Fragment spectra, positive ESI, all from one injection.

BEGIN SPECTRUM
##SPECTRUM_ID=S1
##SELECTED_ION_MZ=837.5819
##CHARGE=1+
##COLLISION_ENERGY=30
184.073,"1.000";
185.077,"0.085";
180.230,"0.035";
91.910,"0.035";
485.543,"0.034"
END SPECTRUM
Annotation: Ion formula probably C47H83NO9P+. RT 7.9 min.

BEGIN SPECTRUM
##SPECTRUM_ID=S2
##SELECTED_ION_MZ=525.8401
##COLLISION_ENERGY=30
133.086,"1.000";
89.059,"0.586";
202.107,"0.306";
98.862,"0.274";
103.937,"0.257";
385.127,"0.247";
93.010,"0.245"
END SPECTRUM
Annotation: Fragments with one fitting formula: 133.086 C6H13O3+, 89.059 C4H9O2+. Possible markers: 133.086 (polyethylene glycol unit), 89.059 (polyethylene glycol unit). The spectrum may be mixed. RT 8.1 min.

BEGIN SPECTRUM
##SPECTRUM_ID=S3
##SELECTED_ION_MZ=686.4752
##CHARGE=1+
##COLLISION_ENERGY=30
545.454,"1.000" C35H61O4+;
121.101,"0.200" C9H13+
END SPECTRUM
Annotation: The ion is C37H69NO8P+. Likely class: Glycerophospholipids. RT 8.3 min.

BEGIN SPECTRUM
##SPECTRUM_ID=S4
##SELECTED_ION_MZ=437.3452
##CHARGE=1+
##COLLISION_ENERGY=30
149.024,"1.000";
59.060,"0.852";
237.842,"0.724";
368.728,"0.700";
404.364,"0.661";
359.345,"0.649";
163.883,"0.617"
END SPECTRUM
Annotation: The ion is C26H46NO4+. The selected precursor is its M+1 isotope peak. RT 8.2 min.

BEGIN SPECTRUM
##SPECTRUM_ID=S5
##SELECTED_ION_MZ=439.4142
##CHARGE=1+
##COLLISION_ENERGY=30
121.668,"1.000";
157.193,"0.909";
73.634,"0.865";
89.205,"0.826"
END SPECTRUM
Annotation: Ion formula probably C28H55O3+. Another ion of the same compound would help confirm this. Some main peaks are unassigned, so the spectrum may be mixed. RT 8.3 min.

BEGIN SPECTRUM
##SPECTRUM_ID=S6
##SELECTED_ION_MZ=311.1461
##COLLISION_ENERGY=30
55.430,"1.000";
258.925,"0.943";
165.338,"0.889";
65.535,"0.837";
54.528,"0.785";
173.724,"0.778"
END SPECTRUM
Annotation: Ion formula probably C14H24NaO6+. Another ion of the same compound would help confirm this. Some main peaks are unassigned, so the spectrum may be mixed. The spectrum may be mixed. RT 8.3 min.

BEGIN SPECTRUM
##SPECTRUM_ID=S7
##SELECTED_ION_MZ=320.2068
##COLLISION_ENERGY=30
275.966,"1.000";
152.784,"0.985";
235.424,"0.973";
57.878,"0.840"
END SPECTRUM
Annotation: Ion formula probably C15H30NO6+. Another ion of the same compound would help confirm this. Some main peaks are unassigned, so the spectrum may be mixed. RT 8.1 min.

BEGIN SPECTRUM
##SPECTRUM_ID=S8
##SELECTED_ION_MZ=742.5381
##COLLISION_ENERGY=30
184.073,"1.000" C5H15NO4P+;
326.747,"0.044";
198.621,"0.042";
83.805,"0.041";
98.686,"0.040"
END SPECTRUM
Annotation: C41H77NO8P+; most likely C41H76NO8P as [M+H]+. No structure assigned. Likely class: Glycerophospholipids. A better scan would help confirm this. RT 8.0 min.

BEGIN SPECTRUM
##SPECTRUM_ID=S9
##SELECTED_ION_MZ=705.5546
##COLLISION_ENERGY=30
184.073,"1.000" C5H15NO4P+;
185.076,"0.031";
86.096,"0.021";
97.539,"0.013"
END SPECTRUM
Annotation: C38H78N2O7P+; most likely C38H77N2O7P as [M+H]+. No structure assigned. RT 8.1 min.

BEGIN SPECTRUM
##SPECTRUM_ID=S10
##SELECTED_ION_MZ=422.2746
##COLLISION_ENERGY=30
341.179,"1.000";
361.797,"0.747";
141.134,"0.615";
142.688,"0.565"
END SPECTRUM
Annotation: Ion formula probably C20H40NO8+. Another ion of the same compound would help confirm this. Some main peaks are unassigned, so the spectrum may be mixed. The spectrum may be mixed. RT 7.9 min.

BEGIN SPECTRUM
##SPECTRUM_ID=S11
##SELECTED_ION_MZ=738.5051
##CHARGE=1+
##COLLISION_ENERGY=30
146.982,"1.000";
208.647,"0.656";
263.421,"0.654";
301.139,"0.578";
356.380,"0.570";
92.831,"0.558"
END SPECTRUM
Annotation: The ion is C39H74NNaO8P+. A better scan would help confirm this. Some main peaks are unassigned, so the spectrum may be mixed. RT 8.0 min.

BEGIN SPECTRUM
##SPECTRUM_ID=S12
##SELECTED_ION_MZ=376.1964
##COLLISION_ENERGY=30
99.044,"1.000" C5H7O2+;
88.111,"0.708";
123.080,"0.618" C8H11O+;
113.060,"0.598" C6H9O2+;
109.101,"0.575" C8H13+;
95.086,"0.561" C7H11+;
71.974,"0.542";
136.891,"0.527"
END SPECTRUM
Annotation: Ion formula probably C17H30NO8+. A better scan would help confirm this. The spectrum may be mixed. RT 8.2 min.

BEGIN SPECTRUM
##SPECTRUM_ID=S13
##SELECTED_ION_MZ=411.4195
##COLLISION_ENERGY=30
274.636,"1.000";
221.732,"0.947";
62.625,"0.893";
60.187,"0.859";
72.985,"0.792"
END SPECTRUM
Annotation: Ion formula probably C27H55O2+. A better scan would help confirm this. Some main peaks are unassigned, so the spectrum may be mixed. RT 8.2 min.

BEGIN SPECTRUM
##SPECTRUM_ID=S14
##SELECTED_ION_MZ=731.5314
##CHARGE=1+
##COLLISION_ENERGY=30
184.073,"1.000" C5H15NO4P+;
185.077,"0.424";
186.079,"0.370" C11H10N2O+•;
401.367,"0.122"
END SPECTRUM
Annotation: Ion formula probably C39H76N2O8P+. Another ion of the same compound would help confirm this. RT 7.7 min.

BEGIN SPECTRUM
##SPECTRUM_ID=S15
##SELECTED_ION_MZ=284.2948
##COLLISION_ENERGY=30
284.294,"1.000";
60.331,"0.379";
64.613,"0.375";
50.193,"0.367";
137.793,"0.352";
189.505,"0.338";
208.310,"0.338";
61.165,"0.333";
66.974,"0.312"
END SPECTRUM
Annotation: Ion formula probably C18H38NO+. Possibly formed in the source. Some main peaks are unassigned, so the spectrum may be mixed. RT 8.1 min.

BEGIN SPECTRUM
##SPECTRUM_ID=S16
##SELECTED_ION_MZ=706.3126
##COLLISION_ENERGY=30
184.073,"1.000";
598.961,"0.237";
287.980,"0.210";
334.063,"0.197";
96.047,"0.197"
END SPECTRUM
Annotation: Tentative formulas, best first: C36H49N3NaO8S+ 0.16. RT 8.1 min.

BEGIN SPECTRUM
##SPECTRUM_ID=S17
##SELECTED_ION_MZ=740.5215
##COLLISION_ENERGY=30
184.074,"1.000" C5H15NO4P+;
571.471,"0.825" C37H63O4+;
655.827,"0.269";
110.138,"0.248";
396.115,"0.247";
109.101,"0.228" C8H13+;
374.832,"0.202"
END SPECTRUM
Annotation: Ion formula probably C41H75NO8P+. RT 8.2 min.

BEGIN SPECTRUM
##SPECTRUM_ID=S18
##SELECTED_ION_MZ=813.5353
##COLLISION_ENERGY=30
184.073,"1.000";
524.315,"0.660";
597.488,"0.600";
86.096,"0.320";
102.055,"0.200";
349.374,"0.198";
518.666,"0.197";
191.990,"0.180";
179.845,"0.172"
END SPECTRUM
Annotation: Fragments with one fitting formula: 102.055 C4H8NO2+, 86.096 C5H12N+. RT 8.1 min.

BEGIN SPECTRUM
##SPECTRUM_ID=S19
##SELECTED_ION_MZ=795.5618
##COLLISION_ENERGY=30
184.073,"1.000" C5H15NO4P+;
185.076,"0.312";
186.078,"0.192";
623.503,"0.048" C41H67O4+;
86.096,"0.035";
339.291,"0.031";
125.000,"0.031";
187.079,"0.018";
95.085,"0.018";
155.011,"0.013";
159.082,"0.012"
END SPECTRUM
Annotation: A weak lead: PC 36:6, C44H76NO8P, [M+NH4]+. Another ion of the same compound would help confirm this. RT 8.3 min.

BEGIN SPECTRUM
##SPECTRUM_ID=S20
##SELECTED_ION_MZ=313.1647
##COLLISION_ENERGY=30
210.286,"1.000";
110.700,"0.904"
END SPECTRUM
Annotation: Ion formula probably C16H25O6+. Another ion of the same compound would help confirm this. Some main peaks are unassigned, so the spectrum may be mixed. RT 8.1 min.

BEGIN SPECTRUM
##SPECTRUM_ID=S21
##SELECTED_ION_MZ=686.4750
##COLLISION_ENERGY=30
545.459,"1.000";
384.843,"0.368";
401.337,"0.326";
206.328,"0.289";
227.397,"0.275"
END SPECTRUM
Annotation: Ion formula probably C37H69NO8P+. A better scan would help confirm this. RT 7.9 min.

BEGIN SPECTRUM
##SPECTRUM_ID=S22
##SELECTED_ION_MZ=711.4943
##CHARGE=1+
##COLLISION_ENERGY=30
570.462,"1.000" C37H62O4+•;
285.242,"0.477" C17H33O3+;
286.244,"0.351";
199.867,"0.239"
END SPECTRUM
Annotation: Ion formula probably C40H72O8P+. Another ion of the same compound would help confirm this. The spectrum may be mixed. RT 7.9 min.

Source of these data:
Species: Caenorhabditis elegans
MS platform: Thermo Orbitrap ID-X Tribrid
Material: whole worms (day 1 adults)
Method: positive mode lipidomics, C18
Medium: NGM plates with OP50, 51 mM NaCl
Genotype: wild type
Time: day 1 adult
This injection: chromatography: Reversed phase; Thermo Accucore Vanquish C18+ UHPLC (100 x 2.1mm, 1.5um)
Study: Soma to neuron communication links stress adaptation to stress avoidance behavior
